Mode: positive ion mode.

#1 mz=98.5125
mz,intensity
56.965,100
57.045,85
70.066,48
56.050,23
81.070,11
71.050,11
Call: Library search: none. No confident formula. Eluted at 8.1 min.

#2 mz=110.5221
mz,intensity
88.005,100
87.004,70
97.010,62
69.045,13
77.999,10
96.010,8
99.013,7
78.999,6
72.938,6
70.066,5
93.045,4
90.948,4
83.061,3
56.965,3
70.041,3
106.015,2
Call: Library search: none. No confident formula. Eluted at 8.1 min.

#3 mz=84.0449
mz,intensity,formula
84.045,100,C4H6NO+ precursor
56.050,22,C3H6N+ (loss of CO)
71.080,3,
Call: The ion is C4H6NO+. This scan alone may not settle the call. Estimated probability 0.98. Eluted at 8.1 min.

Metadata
MS platform: Q Exactive Plus
Study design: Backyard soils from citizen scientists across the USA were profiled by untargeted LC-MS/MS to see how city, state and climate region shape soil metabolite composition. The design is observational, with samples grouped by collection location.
This injection: method: C18 reverse phase, positive mode, Q Exactive Plus; material: backyard soil; setting: city: Newalla; state: OK; extract: methanol/dichloromethane/ethyl acetate/acetonitrile 1:1:1:1
Project: Universtiy of Oklahoma USA soils 2019
